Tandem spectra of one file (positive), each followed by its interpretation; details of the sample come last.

{"spectrum": "S1", "precursor": 474.2965, "mz": [120.0804, 121.0837, 139.1113, 143.1171, 146.0957, 156.1386, 171.1158, 173.1326, 189.1248, 220.1336, 245.1649, 258.1850, 259.1879, 276.1958, 277.1999, 286.1793, 291.1712, 304.1924], "ab": [999, 142, 336, 57, 244, 85, 93, 59, 74, 68, 166, 658, 135, 234, 55, 136, 134, 174], "annotation": ["C8H10N+", "", "C9H15O+", "C7H15N2O+", "C10H12N+", "C9H18NO+", "C13H15+", "", "", "C13H18NO2+", "C15H21N2O+", "C17H24NO+", "", "C17H26NO2+", "", "C18H24NO2+", "C16H23N2O3+", "C18H26NO3+"]}
Result: [M+H]+ of C26H39N3O5; a weak lead is Beauveriolide VII, CCCCC(C)C1CC(=O)NC(Cc2ccccc2)C(=O)NC(C)C(=O)NC(C(C)C)C(=O)O1 or something close to it. Class: Peptidomimetics. Elutes at 283 s.
Structure candidates for C26H39N3O5 [M+H]+, most likely first: Beauveriolide VII, CCCCC(C)C1CC(=O)NC(Cc2ccccc2)C(=O)NC(C)C(=O)NC(C(C)C)C(=O)O1 (60%) | not listed (40%)

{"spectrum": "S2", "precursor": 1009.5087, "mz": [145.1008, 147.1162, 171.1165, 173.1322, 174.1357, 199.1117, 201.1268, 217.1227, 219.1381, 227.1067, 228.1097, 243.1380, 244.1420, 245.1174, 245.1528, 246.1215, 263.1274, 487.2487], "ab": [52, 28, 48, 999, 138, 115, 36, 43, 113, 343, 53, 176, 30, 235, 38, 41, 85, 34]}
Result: Low-mass fragments fit 145.1008 C11H13+. Formula: undetermined. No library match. Elutes at 285 s.

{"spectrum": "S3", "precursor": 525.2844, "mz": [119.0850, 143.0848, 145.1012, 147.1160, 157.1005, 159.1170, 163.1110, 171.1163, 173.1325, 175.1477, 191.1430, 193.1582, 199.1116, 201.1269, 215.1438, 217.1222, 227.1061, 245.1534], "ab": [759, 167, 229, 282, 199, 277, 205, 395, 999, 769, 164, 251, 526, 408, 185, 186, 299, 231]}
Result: Low-mass fragments fit 171.1163 C13H15+, 159.1170 C12H15+, 157.1005 C12H13+, 145.1012 C11H13+, 119.0850 C9H11+. Candidate ion formulas, none certain: C31H41O7+ 0.28. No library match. Elutes at 286 s.

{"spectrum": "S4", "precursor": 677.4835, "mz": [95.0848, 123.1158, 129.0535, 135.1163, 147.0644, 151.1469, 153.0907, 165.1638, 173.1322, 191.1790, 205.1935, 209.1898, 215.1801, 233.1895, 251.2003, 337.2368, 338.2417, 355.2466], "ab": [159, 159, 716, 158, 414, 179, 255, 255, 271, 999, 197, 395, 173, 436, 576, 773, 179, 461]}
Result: Low-mass fragments fit 165.1638 C12H21+, 135.1163 C10H15+. Candidate ion formulas, none certain: C36H69O11+ 0.27. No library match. Elutes at 287 s.

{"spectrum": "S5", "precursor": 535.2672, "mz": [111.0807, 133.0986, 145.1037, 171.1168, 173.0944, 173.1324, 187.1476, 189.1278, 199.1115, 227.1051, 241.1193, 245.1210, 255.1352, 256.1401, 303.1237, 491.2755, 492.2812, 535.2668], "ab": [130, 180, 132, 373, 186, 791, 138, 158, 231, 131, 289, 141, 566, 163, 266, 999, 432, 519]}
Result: Losses from the precursor: CO2 to 491.2755. Low-mass fragments fit 171.1168 C13H15+. Formula: undetermined. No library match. Elutes at 289 s.

{"spectrum": "S6", "precursor": 567.2955, "mz": [109.0647, 119.0850, 135.0435, 151.0752, 152.0792, 171.1163, 173.1321, 174.1365, 193.0847, 199.1496, 209.1317, 227.1429, 245.1550, 303.1209, 335.1491, 521.2831, 564.2641, 565.2731], "ab": [67, 131, 147, 464, 60, 214, 999, 133, 72, 60, 72, 218, 243, 64, 270, 72, 60, 126], "annotation": ["C7H9O+", "C9H11+", "C8H7O2+", "C9H11O2+", "", "C13H15+", "", "", "C11H13O3+", "", "C16H17+", "C16H19O+", "C16H21O2+", "C17H19O5+", "C18H23O6+", "", "", ""]}
Result: Ion formula probably C33H43O8+. Elutes at 290 s.

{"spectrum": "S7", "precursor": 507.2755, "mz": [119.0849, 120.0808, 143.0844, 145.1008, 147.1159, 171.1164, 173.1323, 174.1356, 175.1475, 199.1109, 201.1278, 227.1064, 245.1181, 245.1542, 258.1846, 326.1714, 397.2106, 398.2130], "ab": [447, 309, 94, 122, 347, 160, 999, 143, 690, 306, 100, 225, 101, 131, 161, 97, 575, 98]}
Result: Low-mass fragments fit 171.1164 C13H15+, 145.1008 C11H13+, 120.0808 C8H10N+, 119.0849 C9H11+. Possible markers: 120.0808 (phenylalanine immonium). Formula: undetermined. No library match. Elutes at 295 s.

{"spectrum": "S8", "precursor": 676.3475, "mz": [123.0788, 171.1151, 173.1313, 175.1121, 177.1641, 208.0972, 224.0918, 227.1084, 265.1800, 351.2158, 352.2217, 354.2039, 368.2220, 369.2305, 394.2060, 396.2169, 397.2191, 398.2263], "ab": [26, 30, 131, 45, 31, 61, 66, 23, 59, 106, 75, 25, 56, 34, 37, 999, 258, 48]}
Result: Candidate ion formulas, none certain: C39H50NO9+ 0.11. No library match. Elutes at 298 s.

{"spectrum": "S9", "precursor": 461.2682, "mz": [101.0588, 113.0584, 123.0407, 123.0791, 131.0871, 137.0561, 139.0747, 145.1018, 151.0767, 163.0741, 169.0852, 173.1321, 174.1338, 181.0896, 193.0843, 197.0830, 199.1092, 219.1405], "ab": [119, 146, 125, 166, 170, 140, 141, 424, 116, 146, 131, 999, 161, 126, 128, 122, 151, 198], "annotation": ["C5H9O2+", "C6H9O2+", "", "", "", "", "C8H11O2+", "C11H13+", "", "C10H11O2+", "C9H13O3+", "", "", "", "C11H13O3+", "", "", ""]}
Result: Ion formula probably C30H37O4+. A better scan would help confirm this. Elutes at 298 s.

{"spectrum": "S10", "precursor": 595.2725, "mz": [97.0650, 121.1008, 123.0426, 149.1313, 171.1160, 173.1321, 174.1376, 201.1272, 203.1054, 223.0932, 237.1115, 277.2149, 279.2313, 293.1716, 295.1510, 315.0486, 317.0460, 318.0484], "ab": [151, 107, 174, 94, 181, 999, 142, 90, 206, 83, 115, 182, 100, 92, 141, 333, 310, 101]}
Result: Low-mass fragments fit 121.1008 C9H13+. Candidate ion formulas, none certain: C28H44NaO12+ 0.12. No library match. Elutes at 299 s.

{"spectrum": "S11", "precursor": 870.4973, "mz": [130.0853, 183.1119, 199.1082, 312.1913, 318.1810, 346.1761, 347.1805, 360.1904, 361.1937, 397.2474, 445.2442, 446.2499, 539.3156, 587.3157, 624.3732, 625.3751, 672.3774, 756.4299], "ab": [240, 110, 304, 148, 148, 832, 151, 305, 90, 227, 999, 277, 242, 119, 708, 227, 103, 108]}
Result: Formula: undetermined. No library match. Elutes at 299 s.

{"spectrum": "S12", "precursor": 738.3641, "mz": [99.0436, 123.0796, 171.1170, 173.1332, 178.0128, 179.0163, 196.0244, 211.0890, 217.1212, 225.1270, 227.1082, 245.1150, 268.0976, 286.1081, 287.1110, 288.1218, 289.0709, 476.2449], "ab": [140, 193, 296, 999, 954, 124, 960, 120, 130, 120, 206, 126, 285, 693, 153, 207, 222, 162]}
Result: Low-mass fragments fit 171.1170 C13H15+. Formula: undetermined. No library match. Elutes at 300 s.

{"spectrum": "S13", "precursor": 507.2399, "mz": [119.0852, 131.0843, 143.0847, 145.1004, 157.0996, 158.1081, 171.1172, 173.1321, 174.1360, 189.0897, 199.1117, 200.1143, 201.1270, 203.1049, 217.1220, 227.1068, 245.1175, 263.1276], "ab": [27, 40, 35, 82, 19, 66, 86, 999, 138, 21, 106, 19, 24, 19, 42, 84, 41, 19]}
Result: Low-mass fragments fit 171.1172 C13H15+. Formula: undetermined. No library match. Elutes at 302 s.

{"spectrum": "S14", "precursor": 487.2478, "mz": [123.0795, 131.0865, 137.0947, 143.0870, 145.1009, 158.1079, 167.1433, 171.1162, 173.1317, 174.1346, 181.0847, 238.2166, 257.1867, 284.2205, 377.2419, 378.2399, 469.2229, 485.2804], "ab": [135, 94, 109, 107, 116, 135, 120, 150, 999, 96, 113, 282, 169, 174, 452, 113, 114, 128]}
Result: Low-mass fragments fit 171.1162 C13H15+, 145.1009 C11H13+, 131.0865 C10H11+. Formula: undetermined. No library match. Elutes at 305 s.

{"spectrum": "S15", "precursor": 468.3431, "mz": [72.0809, 86.0966, 98.0966, 121.1009, 123.0808, 132.1016, 149.1334, 167.1428, 184.1691, 203.1395, 209.0773, 211.1795, 238.2174, 239.2202, 256.2280, 257.1871, 266.2114, 284.2217], "ab": [275, 117, 117, 138, 116, 131, 104, 708, 195, 112, 111, 218, 999, 202, 316, 131, 197, 299], "annotation": ["C4H10N+", "C5H12N+", "C6H12N+", "C9H13+", "", "C6H14NO2+", "C11H17+", "C11H19O+", "C11H22NO+", "C9H19N2O3+", "", "C12H23N2O+", "C15H28NO+", "", "C15H30NO2+", "C13H25N2O3+", "C16H28NO2+", "C16H30NO3+"]}
Result: Ion formula probably C25H46N3O5+. Elutes at 307 s.
Structure candidates for C25H45N3O5 [M+H]+, most likely first: Beauveriolide VIII, CCCCCCC(C)C1CC(=O)NC(C(C)C)C(=O)NC(C)C(=O)NC(C(C)CC)C(=O)O1 (10%) | Beauverolide P, CCCCCCC(C)C1CC(=O)NC(C(C)C)C(=O)NC(C)C(=O)NC(CC(C)C)C(=O)O1 (9%) | not listed (81%)

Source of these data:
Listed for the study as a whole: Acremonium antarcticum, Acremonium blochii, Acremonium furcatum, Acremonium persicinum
Instrument: impact HD
Preparation in this study: Fungi grown on Cheerios-based medium, extracted, analysed by LC-MS/MS on a Bruker impact HD QTOF.
Sample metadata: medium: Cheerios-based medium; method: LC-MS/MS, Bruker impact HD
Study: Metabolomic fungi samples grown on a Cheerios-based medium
